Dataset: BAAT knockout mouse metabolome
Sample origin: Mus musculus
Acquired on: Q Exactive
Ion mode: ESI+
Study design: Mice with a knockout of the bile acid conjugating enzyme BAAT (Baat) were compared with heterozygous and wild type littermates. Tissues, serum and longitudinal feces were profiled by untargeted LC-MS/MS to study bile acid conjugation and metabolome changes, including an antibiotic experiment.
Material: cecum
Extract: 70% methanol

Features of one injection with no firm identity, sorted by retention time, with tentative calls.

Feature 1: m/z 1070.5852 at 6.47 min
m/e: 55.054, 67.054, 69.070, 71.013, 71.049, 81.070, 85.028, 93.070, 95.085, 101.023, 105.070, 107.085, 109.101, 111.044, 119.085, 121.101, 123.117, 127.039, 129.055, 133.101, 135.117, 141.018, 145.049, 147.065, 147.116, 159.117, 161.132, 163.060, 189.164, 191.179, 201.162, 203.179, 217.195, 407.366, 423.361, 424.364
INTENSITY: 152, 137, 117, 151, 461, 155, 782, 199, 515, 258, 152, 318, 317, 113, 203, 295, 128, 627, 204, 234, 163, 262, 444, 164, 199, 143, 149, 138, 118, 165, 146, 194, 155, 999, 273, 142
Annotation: C54H88NO20+; most likely C54H84O20 as [M+NH4]+. No structure assigned. Class: Prenol lipids. Estimated probability 0.78.
Peak assignments: m/z 55.054 C4H7+ | m/z 67.054 C5H7+ | m/z 69.070 C5H9+ | m/z 71.013 C3H3O2+ | m/z 71.049 C4H7O+ | m/z 81.070 C6H9+ | m/z 85.028 C4H5O2+ | m/z 93.070 C7H9+ | m/z 95.085 C7H11+ | m/z 101.023 C4H5O3+ | m/z 105.070 C8H9+ | m/z 107.085 C8H11+ | m/z 109.101 C8H13+ | m/z 111.044 C6H7O2+ | m/z 119.085 C9H11+ | m/z 121.101 C9H13+ | m/z 123.117 C9H15+ | m/z 127.039 C6H7O3+ | m/z 129.055 C6H9O3+ | m/z 133.101 C10H13+ | m/z 135.117 C10H15+ | m/z 141.018 C6H5O4+ | m/z 145.049 C6H9O4+ | m/z 147.065 C6H11O4+ | m/z 147.116 C11H15+ | m/z 159.117 C12H15+ | m/z 161.132 C12H17+ | m/z 163.060 C6H11O5+ | m/z 189.164 C14H21+ | m/z 191.179 C14H23+ | m/z 203.179 C15H23+ | m/z 217.195 C16H25+ | m/z 407.366 C30H47+ | m/z 423.361 C30H47O+

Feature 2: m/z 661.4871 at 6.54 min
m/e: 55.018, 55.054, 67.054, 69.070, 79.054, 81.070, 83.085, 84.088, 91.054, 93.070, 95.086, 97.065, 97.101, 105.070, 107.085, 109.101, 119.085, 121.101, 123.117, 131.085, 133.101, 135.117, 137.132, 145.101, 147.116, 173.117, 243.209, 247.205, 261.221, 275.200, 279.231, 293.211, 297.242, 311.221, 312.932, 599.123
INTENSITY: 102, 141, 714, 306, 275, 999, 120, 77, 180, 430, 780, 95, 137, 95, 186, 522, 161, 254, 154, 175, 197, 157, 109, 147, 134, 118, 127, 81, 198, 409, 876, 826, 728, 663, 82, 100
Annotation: Candidate ion formulas, none certain: C36H69O10+ 0.81. The first would be C36H68O10 as [M+H]+. Under C36H69O10+: main product ions: 311.221 C18H31O4+, 297.242 C18H33O3+, 293.211 C18H29O3+, 279.231 C18H31O2+, 275.200 C18H27O2+, 261.221 C18H29O+, 247.205 C17H27O+, 173.117 C9H17O3+, 147.116 C11H15+, 145.101 C11H13+, 137.132 C10H17+, 135.117 C10H15+, 133.101 C10H13+, 131.085 C10H11+, 123.117 C9H15+, 121.101 C9H13+, 119.085 C9H11+, 109.101 C8H13+, 107.085 C8H11+, 105.070 C8H9+, 97.101 C7H13+, 97.065 C6H9O+, 95.086 C7H11+, 93.070 C7H9+, 91.054 C7H7+, 83.085 C6H11+, 81.070 C6H9+, 79.054 C6H7+, 69.070 C5H9+, 67.054 C5H7+, 55.054 C4H7+, 55.018 C3H3O+.

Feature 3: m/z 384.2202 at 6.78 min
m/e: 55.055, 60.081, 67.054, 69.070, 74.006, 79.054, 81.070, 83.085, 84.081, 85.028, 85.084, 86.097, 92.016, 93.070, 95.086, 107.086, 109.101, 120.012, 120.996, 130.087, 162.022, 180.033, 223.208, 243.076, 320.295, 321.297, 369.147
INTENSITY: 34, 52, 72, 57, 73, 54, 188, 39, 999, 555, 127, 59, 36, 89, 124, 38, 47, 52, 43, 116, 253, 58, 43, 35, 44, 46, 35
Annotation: Candidate ion formulas, none certain: C20H34NO4S+ 0.79. Under C20H34NO4S+: fragments: 180.033 C5H10NO4S+, 162.022 C5H8NO3S+, 130.087 C6H12NO2+, 120.996 C3H5O3S+, 120.012 C3H6NO2S+, 109.101 C8H13+, 95.086 C7H11+, 93.070 C7H9+, 86.097 C5H12N+, 85.028 C4H5O2+, 84.081 C5H10N+, 81.070 C6H9+, 79.054 C6H7+, 74.006 C2H4NS+, 69.070 C5H9+, 67.054 C5H7+, 60.081 C3H10N+.

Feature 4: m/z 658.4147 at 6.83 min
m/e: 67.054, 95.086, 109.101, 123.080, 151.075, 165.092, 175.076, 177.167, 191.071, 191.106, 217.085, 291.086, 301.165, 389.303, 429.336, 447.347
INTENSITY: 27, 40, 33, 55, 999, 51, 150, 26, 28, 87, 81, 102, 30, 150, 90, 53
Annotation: Candidate ion formulas, none certain: C34H60NO11+ 0.81. The first would be C34H56O11 as [M+NH4]+. Under C34H60NO11+: peaks explained: 447.347 C28H47O4+, 429.336 C28H45O3+, 389.303 C25H41O3+, 291.086 C15H15O6+, 217.085 C13H13O3+, 191.106 C12H15O2+, 175.076 C11H11O2+, 165.092 C10H13O2+, 151.075 C9H11O2+, 123.080 C8H11O+, 95.086 C7H11+.

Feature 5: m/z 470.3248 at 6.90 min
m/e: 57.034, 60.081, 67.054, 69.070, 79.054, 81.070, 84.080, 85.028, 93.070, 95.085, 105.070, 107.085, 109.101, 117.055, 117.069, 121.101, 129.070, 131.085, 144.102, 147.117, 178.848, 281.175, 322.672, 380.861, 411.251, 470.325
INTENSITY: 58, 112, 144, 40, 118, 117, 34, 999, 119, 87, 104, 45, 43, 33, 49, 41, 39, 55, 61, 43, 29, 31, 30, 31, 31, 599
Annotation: A weak lead: CAR 22:7, C29H43NO4, [M+H]+. Estimated probability 0.74.
Peak assignments: m/z 57.034 C3H5O+ | m/z 60.081 C3H10N+ | m/z 67.054 C5H7+ | m/z 79.054 C6H7+ | m/z 81.070 C6H9+ | m/z 85.028 C4H5O2+ | m/z 93.070 C7H9+ | m/z 95.085 C7H11+ | m/z 105.070 C8H9+ | m/z 107.085 C8H11+ | m/z 109.101 C8H13+ | m/z 117.069 C9H9+ | m/z 121.101 C9H13+ | m/z 131.085 C10H11+ | m/z 144.102 C7H14NO2+ | m/z 147.117 C11H15+ | m/z 470.325 C29H44NO4+ (precursor)

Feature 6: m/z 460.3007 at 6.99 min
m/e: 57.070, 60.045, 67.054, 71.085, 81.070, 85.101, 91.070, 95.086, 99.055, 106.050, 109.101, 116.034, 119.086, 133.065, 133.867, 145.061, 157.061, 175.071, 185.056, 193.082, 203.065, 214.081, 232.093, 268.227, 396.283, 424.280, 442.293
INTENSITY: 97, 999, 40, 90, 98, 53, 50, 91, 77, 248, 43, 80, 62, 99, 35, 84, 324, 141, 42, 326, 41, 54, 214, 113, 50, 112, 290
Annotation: Tentatively CCCCCCCCCCCCCC(=O)NCC(=O)NC(CO)C(=O)NC(CO)C(=O)O or a related isomer (C22H41N3O7, [M+H]+). Estimated probability 0.59.
Candidates for C22H41N3O7 [M+H]+, with the chance of each: CCCCCCCCCCCCCC(=O)NCC(=O)NC(CO)C(=O)NC(CO)C(=O)O 0.59 | none of these 0.41
Peak assignments: m/z 57.070 C4H9+ | m/z 60.045 C2H6NO+ | m/z 67.054 C5H7+ | m/z 71.085 C5H11+ | m/z 81.070 C6H9+ | m/z 85.101 C6H13+ | m/z 95.086 C7H11+ | m/z 99.055 C4H7N2O+ | m/z 106.050 C3H8NO3+ | m/z 109.101 C8H13+ | m/z 116.034 C4H6NO3+ | m/z 119.086 C9H11+ | m/z 133.065 C9H9O+ | m/z 145.061 C5H9N2O3+ | m/z 157.061 C6H9N2O3+ | m/z 175.071 C6H11N2O4+ | m/z 185.056 C7H9N2O4+ | m/z 193.082 C6H13N2O5+ | m/z 203.065 C7H11N2O5+ | m/z 214.081 C8H12N3O4+ | m/z 232.093 C8H14N3O5+ | m/z 268.227 C16H30NO2+ | m/z 424.280 C22H38N3O5+ (loss of 2 H2O)

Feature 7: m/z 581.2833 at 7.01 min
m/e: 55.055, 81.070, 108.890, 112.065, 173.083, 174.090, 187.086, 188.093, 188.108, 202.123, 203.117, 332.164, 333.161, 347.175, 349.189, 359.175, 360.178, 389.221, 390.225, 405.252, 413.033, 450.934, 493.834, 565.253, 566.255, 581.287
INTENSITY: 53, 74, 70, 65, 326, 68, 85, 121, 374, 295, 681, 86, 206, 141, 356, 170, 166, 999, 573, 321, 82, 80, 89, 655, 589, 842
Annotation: Ion formula probably C28H48KNO7P+. What was isolated is the M+1 isotope of that ion.

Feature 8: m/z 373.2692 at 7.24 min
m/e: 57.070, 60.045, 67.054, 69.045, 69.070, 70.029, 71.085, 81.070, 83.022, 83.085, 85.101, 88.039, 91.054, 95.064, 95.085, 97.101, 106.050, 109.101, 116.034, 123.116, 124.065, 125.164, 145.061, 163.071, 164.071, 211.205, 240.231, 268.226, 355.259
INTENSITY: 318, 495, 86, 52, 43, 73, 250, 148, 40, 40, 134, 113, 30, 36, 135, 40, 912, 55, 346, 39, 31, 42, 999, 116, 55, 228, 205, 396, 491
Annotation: Tentatively CCCCCCCCCCCCCC(=O)NCC(=O)NC(CO)C(=O)O or a related isomer (C19H36N2O5, [M+H]+). Estimated probability 0.67.
Candidates for C19H36N2O5 [M+H]+, with the chance of each: CCCCCCCCCCCCCC(=O)NCC(=O)NC(CO)C(=O)O 0.67 | none of these 0.33
Peak assignments: m/z 57.070 C4H9+ | m/z 60.045 C2H6NO+ | m/z 67.054 C5H7+ | m/z 69.045 C3H5N2+ | m/z 69.070 C5H9+ | m/z 70.029 C3H4NO+ | m/z 71.085 C5H11+ | m/z 81.070 C6H9+ | m/z 83.085 C6H11+ | m/z 85.101 C6H13+ | m/z 88.039 C3H6NO2+ | m/z 95.085 C7H11+ | m/z 97.101 C7H13+ | m/z 106.050 C3H8NO3+ | m/z 109.101 C8H13+ | m/z 116.034 C4H6NO3+ | m/z 145.061 C5H9N2O3+ | m/z 163.071 C5H11N2O4+ | m/z 164.071 C9H10NO2+ | m/z 211.205 C14H27O+ | m/z 240.231 C15H30NO+ | m/z 268.226 C16H30NO2+ | m/z 355.259 C19H35N2O4+ (loss of H2O)

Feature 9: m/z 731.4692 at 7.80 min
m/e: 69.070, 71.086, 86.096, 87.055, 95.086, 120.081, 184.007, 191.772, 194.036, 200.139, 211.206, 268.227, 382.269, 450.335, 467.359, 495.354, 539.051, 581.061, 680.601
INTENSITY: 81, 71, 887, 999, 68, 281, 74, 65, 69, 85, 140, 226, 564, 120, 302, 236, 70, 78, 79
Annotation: Fragments with one fitting formula: 120.081 C8H10N+, 95.086 C7H11+, 87.055 C3H7N2O+, 86.096 C5H12N+, 71.086 C5H11+, 69.070 C5H9+.

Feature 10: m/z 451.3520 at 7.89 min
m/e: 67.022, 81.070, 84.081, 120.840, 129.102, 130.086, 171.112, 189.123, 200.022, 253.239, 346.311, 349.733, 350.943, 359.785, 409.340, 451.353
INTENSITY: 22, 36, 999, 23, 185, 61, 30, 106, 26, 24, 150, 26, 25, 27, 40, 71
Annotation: C26H47N2O4+; most likely C26H46N2O4 as [M+H]+. No structure assigned. Estimated probability 0.79.
Peak assignments: m/z 84.081 C5H10N+ | m/z 129.102 C6H13N2O+ | m/z 130.086 C6H12NO2+ | m/z 189.123 C8H17N2O3+ | m/z 346.311 C23H40NO+ | m/z 451.353 C26H47N2O4+ (precursor)

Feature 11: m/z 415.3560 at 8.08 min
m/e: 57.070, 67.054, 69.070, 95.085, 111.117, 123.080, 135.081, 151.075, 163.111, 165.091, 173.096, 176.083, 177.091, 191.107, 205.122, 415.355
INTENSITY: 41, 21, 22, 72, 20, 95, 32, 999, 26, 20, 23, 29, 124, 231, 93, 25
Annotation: Ion formula probably C28H47O2+. Estimated probability 0.87.
Candidates for C28H46O2 [M+H]+, with the chance of each: CC(C)=CCCC(C)CCCC(C)CCCC1(C)CCc2cc(O)c(C)c(C)c2O1 0.28 | CC(C)=CCCC(C)CCCC(C)CCCC1(C)CCc2c(C)c(O)cc(C)c2O1 0.13 | none of these 0.59
Peak assignments: m/z 57.070 C4H9+ | m/z 95.085 C7H11+ | m/z 123.080 C8H11O+ | m/z 151.075 C9H11O2+ | m/z 177.091 C11H13O2+ | m/z 191.107 C12H15O2+ | m/z 205.122 C13H17O2+ | m/z 415.355 C28H47O2+ (precursor)
